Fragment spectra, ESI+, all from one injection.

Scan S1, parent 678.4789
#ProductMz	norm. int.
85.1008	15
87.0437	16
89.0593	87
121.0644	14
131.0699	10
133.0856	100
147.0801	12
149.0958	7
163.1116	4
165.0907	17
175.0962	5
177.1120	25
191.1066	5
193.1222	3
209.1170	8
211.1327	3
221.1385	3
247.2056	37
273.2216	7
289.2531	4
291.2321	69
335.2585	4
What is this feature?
[M+NH4]+ of C35H64O11; a weak lead is CCCCCCCCCc1ccc(OCCOCCOCCOCCOCCOCCOCCOCCOCCOCCO)cc1 or something close to it. It comes off at 2.2 min.
Peak formulas, by exact mass: m/z 85.1008 C6H13+; m/z 87.0437 C4H7O2+; m/z 89.0593 C4H9O2+; m/z 121.0644 C8H9O+; m/z 131.0699 C6H11O3+; m/z 133.0856 C6H13O3+; m/z 147.0801 C10H11O+; m/z 149.0958 C10H13O+; m/z 163.1116 C11H15O+; m/z 165.0907 C10H13O2+; m/z 175.0962 C8H15O4+; m/z 177.1120 C8H17O4+; m/z 191.1066 C12H15O2+; m/z 209.1170 C12H17O3+; m/z 247.2056 C17H27O+; m/z 273.2216 C19H29O+; m/z 291.2321 C19H31O2+
Candidates for C35H64O11 [M+NH4]+, with the chance of each: 0.18 CCCCCCCCCc1ccc(OCCOCCOCCOCCOCCOCCOCCOCCOCCOCCO)cc1; 0.14 CCCCCCC(C)(C)c1ccc(OCCOCCOCCOCCOCCOCCOCCOCCOCCOCCO)cc1; 0.06 CC(C)CC(C)CC(C)c1ccc(OCCOCCOCCOCCOCCOCCOCCOCCOCCOCCO)cc1; 0.62 something else

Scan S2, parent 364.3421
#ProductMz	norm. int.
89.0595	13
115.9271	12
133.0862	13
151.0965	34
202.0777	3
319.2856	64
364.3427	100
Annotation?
Best ion formula, uncertain: C20H46NO4+. This spectrum alone may not be enough to confirm it. It comes off at 3.1 min.

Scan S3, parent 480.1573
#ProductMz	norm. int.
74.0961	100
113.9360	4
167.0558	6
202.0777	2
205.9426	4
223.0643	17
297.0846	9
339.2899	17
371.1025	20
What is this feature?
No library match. Formula: undetermined. Small ions: 167.0558 C6H7N4O2+, 74.0961 C4H12N+. It comes off at 2.8 min.

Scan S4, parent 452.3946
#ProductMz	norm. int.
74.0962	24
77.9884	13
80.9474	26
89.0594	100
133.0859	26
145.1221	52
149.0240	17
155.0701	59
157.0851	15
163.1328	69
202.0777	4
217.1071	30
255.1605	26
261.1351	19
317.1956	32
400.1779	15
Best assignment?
Best ion formula, uncertain: C24H54NO6+. This spectrum alone may not be enough to confirm it. It comes off at 2.9 min.
Peak formulas, by exact mass: m/z 145.1221 C8H17O2+; m/z 155.0701 C8H11O3+; m/z 157.0851 C8H13O3+; m/z 163.1328 C8H19O3+

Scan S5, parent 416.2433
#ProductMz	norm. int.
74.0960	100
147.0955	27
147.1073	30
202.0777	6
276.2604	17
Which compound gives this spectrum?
Best ion formula, uncertain: C24H34NO5+. It comes off at 2.1 min.
Peak formulas, by exact mass: m/z 74.0960 C4H12N+

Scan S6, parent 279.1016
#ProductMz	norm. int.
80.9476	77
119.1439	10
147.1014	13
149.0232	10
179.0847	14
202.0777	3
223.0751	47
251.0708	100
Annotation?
Best ion formula, uncertain: C18H15O3+. It comes off at 1.9 min.
Peak formulas, by exact mass: m/z 149.0232 C8H5O3+ (loss of C10H10); m/z 179.0847 C14H11+ (loss of C4H4O3); m/z 223.0751 C15H11O2+ (loss of C3H4O); m/z 251.0708 C16H11O3+ (loss of C2H4)

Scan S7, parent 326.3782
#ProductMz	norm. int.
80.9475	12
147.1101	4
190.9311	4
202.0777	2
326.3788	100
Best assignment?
Best ion formula, uncertain: C22H48N+. It comes off at 2.3 min.

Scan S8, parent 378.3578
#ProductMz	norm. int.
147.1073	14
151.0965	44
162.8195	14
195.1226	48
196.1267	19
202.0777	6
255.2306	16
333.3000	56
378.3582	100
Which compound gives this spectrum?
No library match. Formula: undetermined. Mass differences fit C2H7N to 333.3000. Small ions: 151.0965 C6H15O4+. It comes off at 3.2 min.

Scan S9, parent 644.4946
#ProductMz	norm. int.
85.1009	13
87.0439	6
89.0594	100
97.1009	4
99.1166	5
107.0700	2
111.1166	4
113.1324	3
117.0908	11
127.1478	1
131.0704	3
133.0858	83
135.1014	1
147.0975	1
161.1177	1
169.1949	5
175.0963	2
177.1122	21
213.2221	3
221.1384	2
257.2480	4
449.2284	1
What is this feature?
[M+NH4]+ of C32H66O11; a weak lead is CCCCCCCCCCCCOCCOCCOCCOCCOCCOCCOCCOCCOCCOCCO or something close to it. Likely class: Organooxygen compounds. It comes off at 2.5 min.
Peak formulas, by exact mass: m/z 85.1009 C6H13+; m/z 87.0439 C4H7O2+; m/z 89.0594 C4H9O2+; m/z 97.1009 C7H13+; m/z 99.1166 C7H15+; m/z 117.0908 C6H13O2+; m/z 133.0858 C6H13O3+; m/z 169.1949 C12H25+; m/z 177.1122 C8H17O4+; m/z 257.2480 C16H33O2+
Candidates for C32H66O11 [M+NH4]+, with the chance of each: 0.51 CCCCCCCCCCCCOCCOCCOCCOCCOCCOCCOCCOCCOCCOCCO; 0.49 something else

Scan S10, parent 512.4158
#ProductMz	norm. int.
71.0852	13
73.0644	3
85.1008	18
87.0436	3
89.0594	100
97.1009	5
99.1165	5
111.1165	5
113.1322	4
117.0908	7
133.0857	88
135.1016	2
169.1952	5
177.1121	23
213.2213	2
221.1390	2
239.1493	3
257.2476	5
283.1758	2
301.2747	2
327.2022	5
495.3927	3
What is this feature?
[M+NH4]+ of C26H54O8; a weak lead is Dodecylheptaglycol, CCCCCCCCCCCCOCCOCCOCCOCCOCCOCCOCCO or something close to it. Likely class: Organooxygen compounds. It comes off at 2.7 min.
Peak formulas, by exact mass: m/z 71.0852 C5H11+; m/z 85.1008 C6H13+; m/z 89.0594 C4H9O2+; m/z 97.1009 C7H13+; m/z 99.1165 C7H15+; m/z 111.1165 C8H15+; m/z 113.1322 C8H17+; m/z 117.0908 C6H13O2+; m/z 133.0857 C6H13O3+; m/z 169.1952 C12H25+; m/z 177.1121 C8H17O4+; m/z 257.2476 C16H33O2+
Candidates for C26H54O8 [M+NH4]+, with the chance of each: 0.70 Dodecylheptaglycol, CCCCCCCCCCCCOCCOCCOCCOCCOCCOCCOCCO; 0.30 something else

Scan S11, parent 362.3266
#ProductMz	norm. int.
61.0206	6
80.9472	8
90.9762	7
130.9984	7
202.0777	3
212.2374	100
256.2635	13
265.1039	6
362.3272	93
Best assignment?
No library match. Tentative formulas, best first: C20H44NO4+, score 0.76. If C20H44NO4+: main product ions: 256.2635 C16H34NO+, 212.2374 C14H30N+. It comes off at 1.8 min.

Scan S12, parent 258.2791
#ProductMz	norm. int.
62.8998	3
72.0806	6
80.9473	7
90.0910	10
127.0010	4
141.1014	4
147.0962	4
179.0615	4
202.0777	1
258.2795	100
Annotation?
Best ion formula, uncertain: C16H36NO+. It comes off at 2.0 min.

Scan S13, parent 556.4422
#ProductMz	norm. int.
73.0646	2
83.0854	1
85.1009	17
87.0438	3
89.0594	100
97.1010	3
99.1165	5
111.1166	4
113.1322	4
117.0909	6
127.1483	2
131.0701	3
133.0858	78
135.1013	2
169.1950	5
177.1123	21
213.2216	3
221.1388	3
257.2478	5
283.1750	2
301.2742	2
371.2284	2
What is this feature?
[M+NH4]+ of C28H58O9; a weak lead is Octaethylene glycol monododecyl ether, CCCCCCCCCCCCOCCOCCOCCOCCOCCOCCOCCOCCO or something close to it. Likely class: Organooxygen compounds. It comes off at 2.5 min.
Peak formulas, by exact mass: m/z 85.1009 C6H13+; m/z 89.0594 C4H9O2+; m/z 99.1165 C7H15+; m/z 113.1322 C8H17+; m/z 117.0909 C6H13O2+; m/z 133.0858 C6H13O3+; m/z 169.1950 C12H25+; m/z 177.1123 C8H17O4+; m/z 257.2478 C16H33O2+
Candidates for C28H58O9 [M+NH4]+, with the chance of each: 0.58 Octaethylene glycol monododecyl ether, CCCCCCCCCCCCOCCOCCOCCOCCOCCOCCOCCOCCO; 0.42 something else

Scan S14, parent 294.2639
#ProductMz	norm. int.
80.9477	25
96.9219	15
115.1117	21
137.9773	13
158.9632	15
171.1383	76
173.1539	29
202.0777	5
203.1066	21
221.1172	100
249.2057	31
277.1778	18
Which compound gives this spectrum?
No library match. Formula: undetermined. Mass differences fit C2H7N to 249.2057. It comes off at 1.9 min.

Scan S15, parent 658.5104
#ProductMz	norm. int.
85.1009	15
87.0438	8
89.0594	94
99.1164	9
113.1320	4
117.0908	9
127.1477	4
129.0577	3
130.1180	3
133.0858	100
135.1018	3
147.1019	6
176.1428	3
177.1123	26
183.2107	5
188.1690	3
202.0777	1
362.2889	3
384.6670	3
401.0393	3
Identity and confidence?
Likely formula C33H68O11 ([M+NH4]+, ion C33H72NO11+). Likely class: Organooxygen compounds. It comes off at 2.5 min.
Peak formulas, by exact mass: m/z 85.1009 C6H13+; m/z 87.0438 C4H7O2+; m/z 89.0594 C4H9O2+; m/z 99.1164 C7H15+; m/z 117.0908 C6H13O2+; m/z 127.1477 C9H19+; m/z 133.0858 C6H13O3+; m/z 147.1019 C7H15O3+; m/z 177.1123 C8H17O4+; m/z 183.2107 C13H27+
Candidates for C33H68O11 [M+NH4]+, with the chance of each: 0.22 C13-Alcohol-10-ethoxylate, CCCCCCCCCCCCCOCCOCCOCCOCCOCCOCCOCCOCCOCCOCCO; 0.20 CCCCCCCCCCCC(C)OCCOCCOCCOCCOCCOCCOCCOCCOCCOCCO; 0.05 CC(C)CCCCCCCCCCOCCOCCOCCOCCOCCOCCOCCOCCOCCOCCO; 0.53 something else

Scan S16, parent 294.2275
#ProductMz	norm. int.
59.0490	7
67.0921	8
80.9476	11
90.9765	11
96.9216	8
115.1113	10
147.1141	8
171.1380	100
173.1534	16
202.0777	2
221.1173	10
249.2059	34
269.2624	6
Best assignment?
Best ion formula, uncertain: C14H32NO5+. Another ion of the same compound would help confirm this. Some main peaks are unassigned, so the spectrum may be mixed. It comes off at 1.9 min.

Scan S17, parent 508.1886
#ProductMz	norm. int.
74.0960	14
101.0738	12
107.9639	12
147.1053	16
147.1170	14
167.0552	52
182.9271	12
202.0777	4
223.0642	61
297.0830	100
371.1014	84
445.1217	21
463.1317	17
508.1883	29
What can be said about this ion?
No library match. Formula: undetermined. Small ions: 147.1170 C11H15+, 74.0960 C4H12N+. It comes off at 2.7 min.

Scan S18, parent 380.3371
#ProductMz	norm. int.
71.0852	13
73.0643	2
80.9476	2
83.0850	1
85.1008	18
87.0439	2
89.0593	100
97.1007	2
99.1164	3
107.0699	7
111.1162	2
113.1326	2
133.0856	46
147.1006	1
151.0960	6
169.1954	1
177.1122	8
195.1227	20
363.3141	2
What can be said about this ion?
[M+NH4]+ of C20H42O5; probably 3,6,9,12-Tetraoxatetracosan-1-ol, CCCCCCCCCCCCOCCOCCOCCOCCO or a near isomer. Likely class: Organooxygen compounds. It comes off at 3.0 min.
Peak formulas, by exact mass: m/z 71.0852 C5H11+; m/z 85.1008 C6H13+; m/z 107.0699 C4H11O3+; m/z 151.0960 C6H15O4+; m/z 195.1227 C8H19O5+ (loss of C12H27N)
Candidates for C20H42O5 [M+NH4]+, with the chance of each: 0.80 3,6,9,12-Tetraoxatetracosan-1-ol, CCCCCCCCCCCCOCCOCCOCCOCCO; 0.05 2-[2-[2-[2-(5-methylundecoxy)ethoxy]ethoxy]ethoxy]ethanol, CCCCCCC(C)CCCCOCCOCCOCCOCCO; 0.15 something else

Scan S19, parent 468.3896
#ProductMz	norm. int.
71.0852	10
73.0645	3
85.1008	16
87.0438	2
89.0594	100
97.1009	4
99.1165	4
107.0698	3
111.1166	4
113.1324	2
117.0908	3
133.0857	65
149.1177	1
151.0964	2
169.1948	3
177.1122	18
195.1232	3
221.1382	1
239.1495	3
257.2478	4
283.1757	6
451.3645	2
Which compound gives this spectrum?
Likely formula C24H50O7 ([M+NH4]+, ion C24H54NO7+). Likely class: Organooxygen compounds. It comes off at 2.8 min.
Peak formulas, by exact mass: m/z 71.0852 C5H11+; m/z 85.1008 C6H13+; m/z 99.1165 C7H15+
Candidates for C24H50O7 [M+NH4]+, with the chance of each: 0.38 Hexaethylene glycol monododecyl ether, CCCCCCCCCCCCOCCOCCOCCOCCOCCOCCO; 0.05 CCCCCCCCCCC(C)OCCOCCOCCOCCOCCOCCO (in silico); 0.57 something else

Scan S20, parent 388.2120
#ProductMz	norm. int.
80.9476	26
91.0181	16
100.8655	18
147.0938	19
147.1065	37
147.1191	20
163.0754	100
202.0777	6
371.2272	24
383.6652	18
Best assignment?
Best ion formula, uncertain: C22H30NO5+. Some main peaks are unassigned, so the spectrum may be mixed. It comes off at 2.0 min.

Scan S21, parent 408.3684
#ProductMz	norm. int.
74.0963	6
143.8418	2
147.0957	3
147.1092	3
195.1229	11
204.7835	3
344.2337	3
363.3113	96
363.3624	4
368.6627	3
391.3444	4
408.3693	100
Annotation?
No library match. Formula: undetermined. Small ions: 74.0963 C4H12N+. It comes off at 3.0 min.

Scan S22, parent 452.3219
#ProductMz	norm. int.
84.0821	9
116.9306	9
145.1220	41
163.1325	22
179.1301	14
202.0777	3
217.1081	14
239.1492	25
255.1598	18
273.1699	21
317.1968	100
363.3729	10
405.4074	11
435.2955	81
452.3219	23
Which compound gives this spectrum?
Best ion formula, uncertain: C22H46NO8+. It comes off at 1.8 min.
Peak formulas, by exact mass: m/z 145.1220 C8H17O2+; m/z 163.1325 C8H19O3+; m/z 179.1301 C11H17NO+•; m/z 239.1492 C10H23O6+; m/z 435.2955 C22H43O8+ (loss of NH3); m/z 452.3219 C22H46NO8+ precursor

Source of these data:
Acquired on: Orbitrap ID-X
Study design: Lipidomics of the yeast Komagataella phaffii by reverse-phase LC-MS/MS and MSn on an Orbitrap ID-X. The data set serves lipid annotation using MS3 fragmentation; no experimental groups are compared.
Run details: method: reverse phase, positive mode, MS/MS without DDA, Orbitrap ID-X; run type: pooled QC
Title: Komagataella phaffii lipids RP IDX
Repository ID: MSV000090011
